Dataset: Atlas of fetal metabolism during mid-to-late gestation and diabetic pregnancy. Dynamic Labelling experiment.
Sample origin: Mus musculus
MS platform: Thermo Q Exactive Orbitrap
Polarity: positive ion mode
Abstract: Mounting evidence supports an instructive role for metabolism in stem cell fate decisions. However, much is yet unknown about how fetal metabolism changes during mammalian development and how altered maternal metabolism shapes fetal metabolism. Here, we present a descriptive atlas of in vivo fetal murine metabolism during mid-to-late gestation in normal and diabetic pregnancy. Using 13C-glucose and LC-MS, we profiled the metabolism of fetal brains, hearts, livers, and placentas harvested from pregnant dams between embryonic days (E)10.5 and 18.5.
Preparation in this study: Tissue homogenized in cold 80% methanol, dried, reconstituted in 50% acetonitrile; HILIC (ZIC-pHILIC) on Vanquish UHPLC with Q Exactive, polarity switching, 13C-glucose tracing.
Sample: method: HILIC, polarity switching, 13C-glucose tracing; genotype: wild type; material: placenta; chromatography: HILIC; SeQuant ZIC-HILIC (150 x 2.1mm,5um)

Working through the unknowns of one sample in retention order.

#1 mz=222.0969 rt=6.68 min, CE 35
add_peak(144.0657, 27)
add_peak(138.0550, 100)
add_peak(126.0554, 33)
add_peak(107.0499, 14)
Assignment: Tentatively N-acetylglucosamine, CC(=O)NC1C(O)OC(CO)C(O)C1O or a related isomer (C8H15NO6, [M+H]+). Likely class: Organooxygen compounds. (p = 0.63).
Annotated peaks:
m/z 107.0499 C7H7O+
m/z 126.0554 C6H8NO2+ (loss of C2H8O4)
m/z 138.0550 C7H8NO2+ (loss of CH8O4)
m/z 144.0657 C6H10NO3+ (loss of C2H6O3)
Possible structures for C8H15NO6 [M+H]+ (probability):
N-Acetyl-D-Mannosamine, CC(=O)NC(C=O)C(O)C(O)C(O)CO: 0.30
N-acetylglucosamine, CC(=O)NC1C(O)OC(CO)C(O)C1O: 0.25
CC(=O)NC1C(O)C(O)OC(CO)C1O: 0.05
none of these: 0.40

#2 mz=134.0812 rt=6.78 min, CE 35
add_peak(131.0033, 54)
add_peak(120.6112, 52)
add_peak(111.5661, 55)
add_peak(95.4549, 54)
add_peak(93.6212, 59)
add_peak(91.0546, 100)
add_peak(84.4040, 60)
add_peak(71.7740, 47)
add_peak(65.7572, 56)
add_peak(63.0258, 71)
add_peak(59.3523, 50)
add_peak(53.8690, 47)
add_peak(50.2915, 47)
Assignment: Tentative composition C5H12NO3+. Some main peaks are unassigned, so the spectrum may be mixed.

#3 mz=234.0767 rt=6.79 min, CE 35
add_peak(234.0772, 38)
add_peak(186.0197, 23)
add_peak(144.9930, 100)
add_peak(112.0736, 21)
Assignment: [M+Na]+ of C7H17NO4S; best candidate, uncertain: C[N+](C)(CCO)CCCS(=O)(=O)[O-]. Likely class: Organic sulfonic acids and derivatives. (p = 0.52).
Annotated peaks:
m/z 112.0736 C4H11NNaO+
m/z 144.9930 C3H6NaO3S+ (loss of C4H11NO)
m/z 234.0772 precursor
Possible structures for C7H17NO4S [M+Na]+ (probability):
C[N+](C)(CCO)CCCS(=O)(=O)[O-]: 0.52
none of these: 0.48

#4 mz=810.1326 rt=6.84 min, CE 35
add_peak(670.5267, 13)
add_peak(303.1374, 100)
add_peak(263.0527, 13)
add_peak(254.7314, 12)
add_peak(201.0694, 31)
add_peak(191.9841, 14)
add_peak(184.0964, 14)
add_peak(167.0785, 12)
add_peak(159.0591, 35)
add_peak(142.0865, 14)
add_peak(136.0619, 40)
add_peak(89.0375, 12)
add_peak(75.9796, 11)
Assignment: [M+H]+ of C23H38N7O17P3S, probably Acetyl-CoA, CC(=O)SCCNC(=O)CCNC(=O)C(O)C(C)(C)COP(=O)(O)OP(=O)(O)OCC1OC(n2cnc3c(N)ncnc32)C(O)C1OP(=O)(O)O. Likely class: Fatty Acyls. (p = 0.79).
Annotated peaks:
m/z 136.0619 C5H6N5+ protonated adenine
m/z 142.0865 C7H12NO2+
m/z 159.0591 C6H11N2OS+
Possible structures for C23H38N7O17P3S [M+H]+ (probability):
Acetyl-CoA, CC(=O)SCCNC(=O)CCNC(=O)C(O)C(C)(C)COP(=O)(O)OP(=O)(O)OCC1OC(n2cnc3c(N)ncnc32)C(O)C1OP(=O)(O)O: 0.79
none of these: 0.21

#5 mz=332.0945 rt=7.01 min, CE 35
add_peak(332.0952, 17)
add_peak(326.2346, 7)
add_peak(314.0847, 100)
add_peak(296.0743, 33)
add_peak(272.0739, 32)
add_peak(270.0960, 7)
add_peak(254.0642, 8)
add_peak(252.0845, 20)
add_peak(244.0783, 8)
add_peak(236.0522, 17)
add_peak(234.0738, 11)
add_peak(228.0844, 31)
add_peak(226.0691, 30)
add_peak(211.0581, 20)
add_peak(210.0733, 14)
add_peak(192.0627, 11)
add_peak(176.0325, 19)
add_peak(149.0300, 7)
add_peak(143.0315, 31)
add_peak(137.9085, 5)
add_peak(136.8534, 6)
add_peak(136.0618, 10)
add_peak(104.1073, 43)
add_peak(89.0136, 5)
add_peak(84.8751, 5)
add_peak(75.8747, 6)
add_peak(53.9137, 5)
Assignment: Tentatively CC(=O)NC1CC(O)(C(=O)O)OC(C(O)C(O)CO)C1O or a related isomer (C11H19NO9, [M+Na]+). Likely class: Organooxygen compounds. (p = 0.51).
Annotated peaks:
m/z 104.1073 C5H14NO+
m/z 143.0315 C4H8NaO4+
m/z 192.0627 C8H11NNaO3+
m/z 210.0733 C8H13NNaO4+
m/z 211.0581 C8H12NaO5+
m/z 226.0691 C8H13NNaO5+
m/z 228.0844 C8H15NNaO5+
m/z 244.0783 C8H15NNaO6+ (loss of C3H4O3)
m/z 252.0845 C10H15NNaO5+ (loss of CH4O4)
m/z 254.0642 C9H13NNaO6+ (loss of C2H6O3)
m/z 270.0960 C10H17NNaO6+ (loss of CH2O3)
m/z 272.0739 C9H15NNaO7+ (loss of C2H4O2)
m/z 314.0847 C11H17NNaO8+ (loss of H2O)
m/z 332.0952 precursor
Possible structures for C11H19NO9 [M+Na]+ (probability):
N-acetylneuraminate, CC(=O)NC1C(O)CC(O)(C(=O)O)OC1C(O)C(O)CO: 0.30
CC(=O)NC1CC(O)(C(=O)O)OC(C(O)C(O)CO)C1O: 0.03
none of these: 0.67

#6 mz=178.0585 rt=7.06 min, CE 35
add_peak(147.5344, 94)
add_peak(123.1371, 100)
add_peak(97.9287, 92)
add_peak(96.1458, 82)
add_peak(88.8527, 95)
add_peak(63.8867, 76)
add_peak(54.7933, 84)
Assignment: The ion is C6H9N3NaO2+. This ion alone may not settle the call. Some main peaks are unassigned, so the spectrum may be mixed.

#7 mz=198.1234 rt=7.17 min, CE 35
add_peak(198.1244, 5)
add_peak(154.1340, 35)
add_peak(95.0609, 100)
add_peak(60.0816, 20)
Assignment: [M+H]+ of C9H15N3O2; best candidate, uncertain: Hercynine, C[N+](C)(C)C(Cc1cnc[nH]1)C(=O)[O-]. Likely class: Carboxylic acids and derivatives. (p = 0.60).
Annotated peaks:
m/z 60.0816 C3H10N+
m/z 95.0609 C5H7N2+
m/z 154.1340 C8H16N3+ (loss of CO2)
m/z 198.1244 precursor
Possible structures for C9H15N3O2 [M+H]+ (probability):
Hercynine, C[N+](C)(C)C(Cc1cnc[nH]1)C(=O)[O-]: 0.60
none of these: 0.40

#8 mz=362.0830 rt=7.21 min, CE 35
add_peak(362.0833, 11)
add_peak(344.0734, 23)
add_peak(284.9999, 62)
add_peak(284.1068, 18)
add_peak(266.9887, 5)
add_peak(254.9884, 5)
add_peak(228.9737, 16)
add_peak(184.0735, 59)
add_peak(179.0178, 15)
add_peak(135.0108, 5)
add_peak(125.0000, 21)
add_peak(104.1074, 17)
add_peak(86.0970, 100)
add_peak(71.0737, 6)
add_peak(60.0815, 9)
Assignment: Losses from the precursor: H2O to 344.0734. Small ions: 104.1074 C5H14NO+, 86.0970 C5H12N+, 60.0815 C3H10N+. No formula scored well. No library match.

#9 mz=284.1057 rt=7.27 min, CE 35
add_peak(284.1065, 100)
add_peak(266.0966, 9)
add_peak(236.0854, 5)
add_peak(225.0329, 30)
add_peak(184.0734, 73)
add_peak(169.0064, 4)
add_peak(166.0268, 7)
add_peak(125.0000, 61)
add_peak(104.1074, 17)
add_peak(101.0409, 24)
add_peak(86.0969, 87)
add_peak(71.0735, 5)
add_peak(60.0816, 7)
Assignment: Losses from the precursor: H2O to 266.0966, C3H9N to 225.0329. Small ions: 104.1074 C5H14NO+, 86.0969 C5H12N+, 60.0816 C3H10N+. No formula scored well. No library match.

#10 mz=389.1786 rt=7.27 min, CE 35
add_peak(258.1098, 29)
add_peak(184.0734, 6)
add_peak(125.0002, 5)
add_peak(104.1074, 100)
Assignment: Small ions: 104.1074 C5H14NO+. Tentative formulas, best first: C17H26N4NaO5+ (78% of fragment height). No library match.

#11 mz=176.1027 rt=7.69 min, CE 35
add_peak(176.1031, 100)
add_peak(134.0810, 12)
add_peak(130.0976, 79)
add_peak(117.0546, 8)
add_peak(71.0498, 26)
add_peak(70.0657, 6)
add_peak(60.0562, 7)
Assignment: [M+H]+ of C6H13N3O3; best candidate, uncertain: 5-Guanidino-2-hydroxypentanoic acid, N=C(N)NCCCC(O)C(=O)O. (p = 0.62).
Annotated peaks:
m/z 70.0657 C4H8N+
m/z 71.0498 C4H7O+
m/z 117.0546 C5H9O3+ (loss of CH5N3)
m/z 130.0976 C5H12N3O+ (loss of CH2O2)
m/z 134.0810 C5H12NO3+ (loss of CH2N2)
m/z 176.1031 precursor
Possible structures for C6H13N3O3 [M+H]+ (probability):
5-Guanidino-2-hydroxypentanoic acid, N=C(N)NCCCC(O)C(=O)O: 0.62
none of these: 0.38

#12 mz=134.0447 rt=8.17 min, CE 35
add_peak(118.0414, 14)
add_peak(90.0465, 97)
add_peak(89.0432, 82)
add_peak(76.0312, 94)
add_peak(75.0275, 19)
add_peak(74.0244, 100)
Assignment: Losses from the precursor: C2H4O2 to 74.0244. Small ions: 74.0244 C2H4NO2+. No formula scored well. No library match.

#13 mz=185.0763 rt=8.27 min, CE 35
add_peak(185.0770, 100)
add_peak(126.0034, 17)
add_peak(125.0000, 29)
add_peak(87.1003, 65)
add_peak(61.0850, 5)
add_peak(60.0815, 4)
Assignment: The ion is C5H15NO4P+. What was isolated is the M+1 isotope of that ion.

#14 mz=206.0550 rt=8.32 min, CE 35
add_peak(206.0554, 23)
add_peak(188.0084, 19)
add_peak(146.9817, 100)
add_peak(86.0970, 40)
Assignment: [M+Na]+ of C5H14NO4P, probably Phosphocholine, C[N+](C)(C)CCOP(=O)([O-])O. (p = 0.74).
Annotated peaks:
m/z 86.0970 C5H12N+
m/z 146.9817 C2H5NaO4P+ (loss of C3H9N)
m/z 206.0554 precursor
Possible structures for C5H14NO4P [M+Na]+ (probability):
Phosphocholine, C[N+](C)(C)CCOP(=O)([O-])O: 0.74
none of these: 0.26

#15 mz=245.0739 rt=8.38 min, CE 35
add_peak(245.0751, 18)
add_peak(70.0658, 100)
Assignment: Tentative formulas, best first: C13H13N2OS+ (61% of fragment height). Top candidate: [M+H]+ of C13H12N2OS. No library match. The spectrum may be mixed.

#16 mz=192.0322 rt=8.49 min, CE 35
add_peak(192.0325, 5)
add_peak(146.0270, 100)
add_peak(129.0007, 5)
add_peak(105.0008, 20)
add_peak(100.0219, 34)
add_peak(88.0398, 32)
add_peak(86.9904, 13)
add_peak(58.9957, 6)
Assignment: [M+H]+ of C6H9NO4S; best candidate, uncertain: 2-methyl-1,3-thiazolidine-2,4-dicarboxylic acid, CC1(C(=O)O)NC(C(=O)O)CS1. Likely class: Carboxylic acids and derivatives. (p = 0.50).
Annotated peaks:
m/z 58.9957 C2H3S+
m/z 86.9904 C3H3OS+
m/z 88.0398 C3H6NO2+
m/z 100.0219 C4H6NS+ (loss of C2H4O4)
m/z 105.0008 C3H5O2S+ (loss of C3H5NO2)
m/z 129.0007 C5H5O2S+ (loss of CH5NO2)
m/z 146.0270 C5H8NO2S+ (loss of CH2O2)
m/z 192.0325 precursor
Possible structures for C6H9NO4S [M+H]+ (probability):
2-methyl-1,3-thiazolidine-2,4-dicarboxylic acid, CC1(C(=O)O)NC(C(=O)O)CS1: 0.50
2-(carboxymethyl)-1,3-thiazolidine-4-carboxylic acid, O=C(O)CC1NC(C(=O)O)CS1: 0.08
2-methyl-1,3-thiazolidine-2,5-dicarboxylic acid, CC1(C(=O)O)NCC(C(=O)O)S1: 0.05
thiomorpholine-3,5-dicarboxylic acid, O=C(O)C1CSCC(C(=O)O)N1: 0.04
none of these: 0.33

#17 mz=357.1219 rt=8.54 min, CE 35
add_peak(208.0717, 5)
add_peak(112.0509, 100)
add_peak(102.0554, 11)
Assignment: [M]+ of C14H21N4O5S; best candidate, uncertain: C[S+](CCC(N)C(=O)O)CC1=CC(O)C(n2ccc(N)nc2=O)O1. Likely class: Carboxylic acids and derivatives. (p = 0.70).
Annotated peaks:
m/z 102.0554 C4H8NO2+
m/z 112.0509 C4H6N3O+
m/z 208.0717 C9H10N3O3+
Possible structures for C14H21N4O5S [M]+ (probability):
C[S+](CCC(N)C(=O)O)CC1=CC(O)C(n2ccc(N)nc2=O)O1: 0.70
none of these: 0.30

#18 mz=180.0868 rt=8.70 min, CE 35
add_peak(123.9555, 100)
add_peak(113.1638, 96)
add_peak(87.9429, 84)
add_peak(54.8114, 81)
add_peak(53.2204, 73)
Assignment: Tentative composition C6H14NO5+. This scan alone may not settle the call. Some main peaks are unassigned, so the spectrum may be mixed. The spectrum may be mixed.

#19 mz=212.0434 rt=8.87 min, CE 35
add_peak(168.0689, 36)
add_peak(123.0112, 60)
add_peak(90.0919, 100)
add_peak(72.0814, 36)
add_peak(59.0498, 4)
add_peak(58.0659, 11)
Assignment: Small ions: 58.0659 C3H8N+. No formula scored well. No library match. The spectrum may be mixed.
